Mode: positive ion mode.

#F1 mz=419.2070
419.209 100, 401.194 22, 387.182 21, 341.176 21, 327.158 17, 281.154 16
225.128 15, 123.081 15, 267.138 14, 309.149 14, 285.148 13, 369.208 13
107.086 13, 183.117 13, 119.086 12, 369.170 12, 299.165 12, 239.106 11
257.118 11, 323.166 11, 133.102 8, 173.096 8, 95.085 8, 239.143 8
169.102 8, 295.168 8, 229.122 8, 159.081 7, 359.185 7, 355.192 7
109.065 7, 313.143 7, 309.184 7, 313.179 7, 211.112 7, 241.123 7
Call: Composition C23H31O7+; not identified further. Class: Prenol lipids. Retention time: 553 s.
Fragment ions: 95.085 = C7H11+; 107.086 = C8H11+; 109.065 = C7H9O+; 119.086 = C9H11+; 123.081 = C8H11O+; 133.102 = C10H13+; 159.081 = C11H11O+; 169.102 = C13H13+; 173.096 = C12H13O+; 183.117 = C14H15+; 211.112 = C15H15O+; 225.128 = C16H17O+; 229.122 = C15H17O2+; 239.106 = C16H15O2+; 239.143 = C17H19O+; 241.123 = C16H17O2+; 257.118 = C16H17O3+; 267.138 = C18H19O2+; 281.154 = C19H21O2+; 285.148 = C18H21O3+; 295.168 = C20H23O2+; 299.165 = C19H23O3+; 309.149 = C20H21O3+; 309.184 = C21H25O2+; 313.143 = C19H21O4+; 313.179 = C20H25O3+; 323.166 = C21H23O3+ (C2H8O4 lost); 327.158 = C20H23O4+ (C3H8O3 lost); 341.176 = C21H25O4+ (C2H6O3 lost); 355.192 = C22H27O4+ (CH2O2 + H2O lost); 359.185 = C21H27O5+ (C2H4O2 lost); 369.170 = C22H25O5+ (CH6O2 lost); 387.182 = C22H27O6+ (CH4O lost); 419.209 = C23H31O7+ precursor

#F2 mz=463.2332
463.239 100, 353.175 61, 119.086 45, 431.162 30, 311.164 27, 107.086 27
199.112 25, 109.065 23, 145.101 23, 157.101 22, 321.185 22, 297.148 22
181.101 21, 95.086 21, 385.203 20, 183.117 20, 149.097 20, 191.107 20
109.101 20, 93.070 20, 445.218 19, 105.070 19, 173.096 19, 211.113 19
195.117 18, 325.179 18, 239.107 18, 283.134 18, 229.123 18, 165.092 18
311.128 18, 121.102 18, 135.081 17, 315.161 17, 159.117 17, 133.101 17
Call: Best ion formula, uncertain: C25H35O8+. Retention time: 555 s.
Fragment ions: 93.070 = C7H9+; 95.086 = C7H11+; 105.070 = C8H9+; 107.086 = C8H11+; 109.065 = C7H9O+; 109.101 = C8H13+; 119.086 = C9H11+; 121.102 = C9H13+; 133.101 = C10H13+; 135.081 = C9H11O+; 145.101 = C11H13+; 149.097 = C10H13O+; 157.101 = C12H13+; 159.117 = C12H15+; 165.092 = C10H13O2+; 173.096 = C12H13O+; 181.101 = C14H13+; 183.117 = C14H15+; 191.107 = C12H15O2+; 195.117 = C15H15+; 199.112 = C14H15O+; 211.113 = C15H15O+; 229.123 = C15H17O2+; 239.107 = C16H15O2+; 283.134 = C18H19O3+; 297.148 = C19H21O3+; 311.164 = C20H23O3+; 321.185 = C22H25O2+; 325.179 = C21H25O3+; 353.175 = C22H25O4+; 385.203 = C23H29O5+ (C2H6O3 lost)

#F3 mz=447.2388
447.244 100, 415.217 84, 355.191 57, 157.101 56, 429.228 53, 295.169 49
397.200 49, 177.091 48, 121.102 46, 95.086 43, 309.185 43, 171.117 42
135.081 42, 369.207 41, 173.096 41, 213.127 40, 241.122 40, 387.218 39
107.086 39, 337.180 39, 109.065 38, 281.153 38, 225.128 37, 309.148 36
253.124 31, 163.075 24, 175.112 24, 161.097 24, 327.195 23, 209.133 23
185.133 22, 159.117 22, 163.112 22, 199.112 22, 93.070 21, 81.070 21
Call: Best ion formula, uncertain: C25H35O7+. Retention time: 582 s.
Fragment ions: 81.070 = C6H9+; 93.070 = C7H9+; 95.086 = C7H11+; 107.086 = C8H11+; 109.065 = C7H9O+; 121.102 = C9H13+; 135.081 = C9H11O+; 157.101 = C12H13+; 159.117 = C12H15+; 161.097 = C11H13O+; 163.075 = C10H11O2+; 163.112 = C11H15O+; 171.117 = C13H15+; 173.096 = C12H13O+; 175.112 = C12H15O+; 177.091 = C11H13O2+; 185.133 = C14H17+; 199.112 = C14H15O+; 209.133 = C16H17+; 213.127 = C15H17O+; 225.128 = C16H17O+; 241.122 = C16H17O2+; 281.153 = C19H21O2+; 295.169 = C20H23O2+; 309.185 = C21H25O2+; 327.195 = C21H27O3+; 337.180 = C22H25O3+; 355.191 = C22H27O4+ (C3H8O3 lost); 369.207 = C23H29O4+ (C2H6O3 lost); 387.218 = C23H31O5+ (C2H4O2 lost); 397.200 = C24H29O5+ (CH6O2 lost); 429.228 = C25H33O6+ (H2O lost)

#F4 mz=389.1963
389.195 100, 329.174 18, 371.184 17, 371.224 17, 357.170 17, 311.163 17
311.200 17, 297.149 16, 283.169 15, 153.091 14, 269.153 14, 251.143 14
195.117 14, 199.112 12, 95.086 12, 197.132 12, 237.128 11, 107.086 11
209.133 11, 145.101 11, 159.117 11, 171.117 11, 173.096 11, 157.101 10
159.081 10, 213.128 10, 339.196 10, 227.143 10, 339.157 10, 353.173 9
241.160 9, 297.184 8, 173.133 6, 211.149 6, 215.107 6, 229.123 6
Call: Ion C22H29O6+, likely [M+H]+ of C22H28O6; structure open. Retention time: 585 s.
Fragment ions: 95.086 = C7H11+; 107.086 = C8H11+; 145.101 = C11H13+; 153.091 = C9H13O2+; 157.101 = C12H13+; 159.081 = C11H11O+; 159.117 = C12H15+; 171.117 = C13H15+; 173.096 = C12H13O+; 173.133 = C13H17+; 195.117 = C15H15+; 197.132 = C15H17+; 199.112 = C14H15O+; 209.133 = C16H17+; 211.149 = C16H19+; 213.128 = C15H17O+; 215.107 = C14H15O2+; 227.143 = C16H19O+; 229.123 = C15H17O2+; 237.128 = C17H17O+; 241.160 = C17H21O+; 251.143 = C18H19O+; 269.153 = C18H21O2+; 283.169 = C19H23O2+; 297.149 = C19H21O3+ (C3H8O3 lost); 297.184 = C20H25O2+ (C2H4O4 lost); 311.163 = C20H23O3+ (C2H6O3 lost); 311.200 = C21H27O2+ (CH2O4 lost); 329.174 = C20H25O4+ (C2H4O2 lost); 357.170 = C21H25O5+ (CH4O lost); 371.184 = C22H27O5+ (H2O lost); 389.195 = C22H29O6+ precursor
Chance of each structure for C22H28O6 [M+H]+: 0.30 Quassin, COC1=CC(C)C2CC3OC(=O)CC4C(C)=C(OC)C(=O)C(C2(C)C1=O)C34C; 0.05 COC1=CC(C)C2CC3OC(=O)C=C4C(C)C5OCOC5C(C43C)C2(C)C1=O; 0.65 none of these

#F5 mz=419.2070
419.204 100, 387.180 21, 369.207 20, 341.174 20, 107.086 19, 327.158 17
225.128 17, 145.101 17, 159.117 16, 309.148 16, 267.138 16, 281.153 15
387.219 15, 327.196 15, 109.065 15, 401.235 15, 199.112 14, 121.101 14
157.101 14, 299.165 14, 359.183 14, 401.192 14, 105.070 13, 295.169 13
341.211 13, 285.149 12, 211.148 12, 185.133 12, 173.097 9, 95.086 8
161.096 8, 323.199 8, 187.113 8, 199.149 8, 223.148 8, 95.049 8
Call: Best ion formula, uncertain: C23H31O7+. Retention time: 586 s.
Fragment ions: 95.049 = C6H7O+; 95.086 = C7H11+; 105.070 = C8H9+; 107.086 = C8H11+; 109.065 = C7H9O+; 121.101 = C9H13+; 145.101 = C11H13+; 157.101 = C12H13+; 159.117 = C12H15+; 161.096 = C11H13O+; 173.097 = C12H13O+; 185.133 = C14H17+; 187.113 = C13H15O+; 199.112 = C14H15O+; 199.149 = C15H19+; 211.148 = C16H19+; 223.148 = C17H19+; 225.128 = C16H17O+; 267.138 = C18H19O2+; 281.153 = C19H21O2+; 285.149 = C18H21O3+; 295.169 = C20H23O2+; 299.165 = C19H23O3+; 309.148 = C20H21O3+; 327.158 = C20H23O4+ (C3H8O3 lost); 327.196 = C21H27O3+ (C2H4O4 lost); 341.174 = C21H25O4+ (C2H6O3 lost); 341.211 = C22H29O3+ (CH2O4 lost); 387.180 = C22H27O6+ (CH4O lost); 419.204 = C23H31O7+ precursor

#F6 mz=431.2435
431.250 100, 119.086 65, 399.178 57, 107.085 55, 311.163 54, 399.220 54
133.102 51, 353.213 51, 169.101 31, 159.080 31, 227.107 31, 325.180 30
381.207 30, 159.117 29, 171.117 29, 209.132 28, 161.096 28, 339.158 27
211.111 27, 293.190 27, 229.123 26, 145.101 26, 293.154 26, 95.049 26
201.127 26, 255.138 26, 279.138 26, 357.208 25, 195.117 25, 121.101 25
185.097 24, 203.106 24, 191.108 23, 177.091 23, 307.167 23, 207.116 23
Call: Best ion formula, uncertain: C25H35O6+. Retention time: 592 s.
Fragment ions: 95.049 = C6H7O+; 107.085 = C8H11+; 119.086 = C9H11+; 121.101 = C9H13+; 133.102 = C10H13+; 145.101 = C11H13+; 159.080 = C11H11O+; 159.117 = C12H15+; 161.096 = C11H13O+; 169.101 = C13H13+; 171.117 = C13H15+; 177.091 = C11H13O2+; 185.097 = C13H13O+; 191.108 = C12H15O2+; 195.117 = C15H15+; 201.127 = C14H17O+; 207.116 = C16H15+; 209.132 = C16H17+; 211.111 = C15H15O+; 227.107 = C15H15O2+; 229.123 = C15H17O2+; 255.138 = C17H19O2+; 293.190 = C21H25O+; 311.163 = C20H23O3+; 325.180 = C21H25O3+; 353.213 = C23H29O3+ (C2H6O3 lost); 357.208 = C22H29O4+ (C3H6O2 lost); 381.207 = C24H29O4+ (CH6O2 lost)

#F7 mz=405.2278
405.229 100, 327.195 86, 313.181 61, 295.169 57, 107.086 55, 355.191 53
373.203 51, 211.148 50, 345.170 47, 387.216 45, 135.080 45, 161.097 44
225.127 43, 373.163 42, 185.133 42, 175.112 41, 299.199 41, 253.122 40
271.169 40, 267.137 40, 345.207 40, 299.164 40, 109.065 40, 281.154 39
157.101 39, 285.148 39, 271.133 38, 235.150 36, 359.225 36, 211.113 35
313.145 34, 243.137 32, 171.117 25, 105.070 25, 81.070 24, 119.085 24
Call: Ion C23H33O6+, likely [M+H]+ of C23H32O6; structure open. Retention time: 594 s.
Fragment ions: 81.070 = C6H9+; 105.070 = C8H9+; 107.086 = C8H11+; 109.065 = C7H9O+; 119.085 = C9H11+; 135.080 = C9H11O+; 157.101 = C12H13+; 161.097 = C11H13O+; 171.117 = C13H15+; 175.112 = C12H15O+; 185.133 = C14H17+; 211.113 = C15H15O+; 211.148 = C16H19+; 225.127 = C16H17O+; 271.133 = C17H19O3+; 271.169 = C18H23O2+; 285.148 = C18H21O3+; 295.169 = C20H23O2+; 299.164 = C19H23O3+; 299.199 = C20H27O2+; 313.181 = C20H25O3+ (C3H8O3 lost); 327.195 = C21H27O3+ (C2H6O3 lost); 345.170 = C20H25O5+ (C3H8O lost); 345.207 = C21H29O4+ (C2H4O2 lost); 355.191 = C22H27O4+ (CH6O2 lost); 387.216 = C23H31O5+ (H2O lost); 405.229 = C23H33O6+ precursor

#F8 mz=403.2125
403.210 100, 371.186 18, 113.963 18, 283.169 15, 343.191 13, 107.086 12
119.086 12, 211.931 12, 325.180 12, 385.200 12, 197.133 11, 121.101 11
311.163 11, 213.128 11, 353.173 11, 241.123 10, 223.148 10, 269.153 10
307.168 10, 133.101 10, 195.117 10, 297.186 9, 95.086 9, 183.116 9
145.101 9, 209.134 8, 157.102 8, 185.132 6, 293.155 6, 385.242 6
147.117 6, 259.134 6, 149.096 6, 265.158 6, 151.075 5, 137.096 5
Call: Best ion formula, uncertain: C23H31O6+. Retention time: 598 s.
Fragment ions: 95.086 = C7H11+; 107.086 = C8H11+; 119.086 = C9H11+; 121.101 = C9H13+; 133.101 = C10H13+; 137.096 = C9H13O+; 145.101 = C11H13+; 147.117 = C11H15+; 149.096 = C10H13O+; 151.075 = C9H11O2+; 157.102 = C12H13+; 183.116 = C14H15+; 185.132 = C14H17+; 195.117 = C15H15+; 197.133 = C15H17+; 213.128 = C15H17O+; 223.148 = C17H19+; 241.123 = C16H17O2+; 259.134 = C16H19O3+; 265.158 = C19H21O+; 269.153 = C18H21O2+; 283.169 = C19H23O2+; 293.155 = C20H21O2+; 311.163 = C20H23O3+ (C3H8O3 lost); 325.180 = C21H25O3+ (C2H6O3 lost); 343.191 = C21H27O4+ (C2H4O2 lost); 353.173 = C22H25O4+ (CH6O2 lost); 371.186 = C22H27O5+ (CH4O lost); 385.200 = C23H29O5+ (H2O lost); 403.210 = C23H31O6+ precursor
Chance of each structure for C23H30O6 [M+H]+: 0.15 C=C1CC23CC1(OC(C)=O)CCC2C12CCC(C)C(C)(C(=O)O1)C2C3C(=O)OC; 0.05 C=C1CC23CC1(C)CCC2C12CCC(OC(C)=O)C(C)(C(=O)O1)C2C3C(=O)OC; 0.03 CCCC1CC23CC1(OC(C)=O)CCC2C12CC=CC(C)(C(=O)O1)C2C3C(=O)O; 0.77 none of these

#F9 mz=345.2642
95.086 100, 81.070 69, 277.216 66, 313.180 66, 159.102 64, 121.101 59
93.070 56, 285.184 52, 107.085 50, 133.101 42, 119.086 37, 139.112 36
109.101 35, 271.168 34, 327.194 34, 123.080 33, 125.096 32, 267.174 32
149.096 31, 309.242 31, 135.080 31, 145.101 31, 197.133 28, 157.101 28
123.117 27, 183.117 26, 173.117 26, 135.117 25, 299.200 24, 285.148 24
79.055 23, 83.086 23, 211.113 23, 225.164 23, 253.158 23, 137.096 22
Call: Ion C19H37O5+, likely [M+H]+ of C19H36O5; structure open. Retention time: 611 s.
Fragment ions: 79.055 = C6H7+; 81.070 = C6H9+; 83.086 = C6H11+; 93.070 = C7H9+; 95.086 = C7H11+; 107.085 = C8H11+; 109.101 = C8H13+; 119.086 = C9H11+; 121.101 = C9H13+; 123.080 = C8H11O+; 123.117 = C9H15+; 125.096 = C8H13O+; 133.101 = C10H13+; 135.080 = C9H11O+; 135.117 = C10H15+; 137.096 = C9H13O+; 139.112 = C9H15O+; 145.101 = C11H13+; 149.096 = C10H13O+; 157.101 = C12H13+; 159.102 = C8H15O3+; 173.117 = C9H17O3+; 183.117 = C14H15+; 277.216 = C18H29O2+ (CH8O3 lost); 309.242 = C19H33O3+ (2 H2O lost)

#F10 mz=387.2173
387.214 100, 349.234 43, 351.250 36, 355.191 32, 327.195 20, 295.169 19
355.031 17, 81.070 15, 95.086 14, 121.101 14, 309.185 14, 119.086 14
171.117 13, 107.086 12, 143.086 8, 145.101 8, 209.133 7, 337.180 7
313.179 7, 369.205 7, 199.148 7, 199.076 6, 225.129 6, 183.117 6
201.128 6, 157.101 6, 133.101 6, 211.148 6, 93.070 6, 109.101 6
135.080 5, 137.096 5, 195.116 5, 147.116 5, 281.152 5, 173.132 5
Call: Neutral losses: H2O to 369.205, CH4O to 355.191, C2H4O2 to 327.195. Small ions: 173.132 C13H17+, 171.117 C13H15+, 157.101 C12H13+, 147.116 C11H15+, 145.101 C11H13+, 143.086 C11H11+, 133.101 C10H13+, 121.101 C9H13+, 119.086 C9H11+, 109.101 C8H13+, 107.086 C8H11+, 95.086 C7H11+, 93.070 C7H9+, 81.070 C6H9+. No formula scored well. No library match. Retention time: 620 s.

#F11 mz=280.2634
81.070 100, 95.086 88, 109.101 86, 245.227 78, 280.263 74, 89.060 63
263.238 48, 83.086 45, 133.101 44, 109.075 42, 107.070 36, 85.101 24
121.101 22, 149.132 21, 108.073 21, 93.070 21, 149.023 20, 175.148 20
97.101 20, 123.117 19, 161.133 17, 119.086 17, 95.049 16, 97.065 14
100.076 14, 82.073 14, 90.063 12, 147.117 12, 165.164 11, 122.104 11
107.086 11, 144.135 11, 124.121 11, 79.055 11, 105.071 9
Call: Probably FA 18:2 amide, C18H33NO, as [M+H]+. Retention time: 639 s.
Fragment ions: 79.055 = C6H7+; 81.070 = C6H9+; 83.086 = C6H11+; 85.101 = C6H13+; 93.070 = C7H9+; 95.049 = C6H7O+; 95.086 = C7H11+; 97.065 = C6H9O+; 97.101 = C7H13+; 100.076 = C5H10NO+; 105.071 = C8H9+; 107.086 = C8H11+; 109.101 = C8H13+; 119.086 = C9H11+; 121.101 = C9H13+; 123.117 = C9H15+; 133.101 = C10H13+; 147.117 = C11H15+; 149.132 = C11H17+; 165.164 = C12H21+; 245.227 = C18H29+ (H2O + NH3 lost); 263.238 = C18H31O+ (NH3 lost); 280.263 = C18H34NO+ precursor

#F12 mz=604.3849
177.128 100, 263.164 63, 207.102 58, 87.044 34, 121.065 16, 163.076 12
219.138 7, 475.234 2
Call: [M+NH4]+ of C34H50O8, probably Cc1cc(CCC(=O)OCCOCCOCCOC(=O)CCc2cc(C)c(O)c(C(C)(C)C)c2)cc(C(C)(C)C)c1O. Class: Benzene and substituted derivatives. Retention time: 644 s.
Fragment ions: 87.044 = C4H7O2+; 121.065 = C8H9O+; 163.076 = C10H11O2+; 177.128 = C12H17O+ (*Cc1cc(C)c(O)c(C(C)(C)C)c1); 207.102 = C12H15O3+; 219.138 = C14H19O2+ (*C(=O)CCc1cc(C)c(O)c(C(C)(C)C)c1); 263.164 = C16H23O3+ (*CCOC(=O)CCc1cc(C)c(O)c(C(C)(C)C)c1)
Chance of each structure for C34H50O8 [M+NH4]+: 0.85 Cc1cc(CCC(=O)OCCOCCOCCOC(=O)CCc2cc(C)c(O)c(C(C)(C)C)c2)cc(C(C)(C)C)c1O; 0.15 none of these

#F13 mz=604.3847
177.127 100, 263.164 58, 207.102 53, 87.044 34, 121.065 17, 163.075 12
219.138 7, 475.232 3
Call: [M+NH4]+ of C34H50O8, probably Cc1cc(CCC(=O)OCCOCCOCCOC(=O)CCc2cc(C)c(O)c(C(C)(C)C)c2)cc(C(C)(C)C)c1O. Class: Benzene and substituted derivatives. Retention time: 650 s.
Fragment ions: 87.044 = C4H7O2+; 121.065 = C8H9O+; 163.075 = C10H11O2+; 177.127 = C12H17O+ (*Cc1cc(C)c(O)c(C(C)(C)C)c1); 207.102 = C12H15O3+; 219.138 = C14H19O2+ (*C(=O)CCc1cc(C)c(O)c(C(C)(C)C)c1); 263.164 = C16H23O3+ (*CCOC(=O)CCc1cc(C)c(O)c(C(C)(C)C)c1)
Chance of each structure for C34H50O8 [M+NH4]+: 0.85 Cc1cc(CCC(=O)OCCOCCOCCOC(=O)CCc2cc(C)c(O)c(C(C)(C)C)c2)cc(C(C)(C)C)c1O; 0.15 none of these

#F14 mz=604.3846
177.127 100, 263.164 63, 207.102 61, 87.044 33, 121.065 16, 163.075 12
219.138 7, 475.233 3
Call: [M+NH4]+ of C34H50O8, probably Cc1cc(CCC(=O)OCCOCCOCCOC(=O)CCc2cc(C)c(O)c(C(C)(C)C)c2)cc(C(C)(C)C)c1O. Class: Benzene and substituted derivatives. Retention time: 656 s.
Fragment ions: 87.044 = C4H7O2+; 121.065 = C8H9O+; 163.075 = C10H11O2+; 177.127 = C12H17O+ (*Cc1cc(C)c(O)c(C(C)(C)C)c1); 207.102 = C12H15O3+; 219.138 = C14H19O2+ (*C(=O)CCc1cc(C)c(O)c(C(C)(C)C)c1); 263.164 = C16H23O3+ (*CCOC(=O)CCc1cc(C)c(O)c(C(C)(C)C)c1)
Chance of each structure for C34H50O8 [M+NH4]+: 0.85 Cc1cc(CCC(=O)OCCOCCOCCOC(=O)CCc2cc(C)c(O)c(C(C)(C)C)c2)cc(C(C)(C)C)c1O; 0.15 none of these

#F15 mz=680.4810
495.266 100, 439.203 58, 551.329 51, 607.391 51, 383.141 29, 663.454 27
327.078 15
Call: [M+NH4]+ of C42H63O4P, probably Tris(2,4-di-tert-butylphenyl)phosphate, CC(C)(C)c1ccc(OP(=O)(Oc2ccc(C(C)(C)C)cc2C(C)(C)C)Oc2ccc(C(C)(C)C)cc2C(C)(C)C)c(C(C)(C)C)c1. Class: Organic phosphoric acids and derivatives. Retention time: 658 s.
Fragment ions: 327.078 = C18H16O4P+; 383.141 = C22H24O4P+; 439.203 = C26H32O4P+; 495.266 = C30H40O4P+; 551.329 = C34H48O4P+; 607.391 = C38H56O4P+ (C4H11N lost); 663.454 = C42H64O4P+ (NH3 lost)
Chance of each structure for C42H63O4P [M+NH4]+: 0.84 Tris(2,4-di-tert-butylphenyl)phosphate, CC(C)(C)c1ccc(OP(=O)(Oc2ccc(C(C)(C)C)cc2C(C)(C)C)Oc2ccc(C(C)(C)C)cc2C(C)(C)C)c(C(C)(C)C)c1; 0.16 none of these

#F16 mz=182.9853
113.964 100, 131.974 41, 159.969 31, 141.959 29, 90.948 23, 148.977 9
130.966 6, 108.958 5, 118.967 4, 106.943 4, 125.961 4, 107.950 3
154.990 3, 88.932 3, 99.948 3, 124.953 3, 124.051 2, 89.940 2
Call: Likely iron adduct ion: FeC5H7N2O2+. Retention time: 659 s.

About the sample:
Source given for the study: environmental samples
Mass spectrometer: Q Exactive
Sample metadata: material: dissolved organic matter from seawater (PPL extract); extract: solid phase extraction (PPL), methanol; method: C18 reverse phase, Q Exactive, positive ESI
Dataset: Lab ETNP 2017 and 2018
Keywords: DOM, marine metabolomes
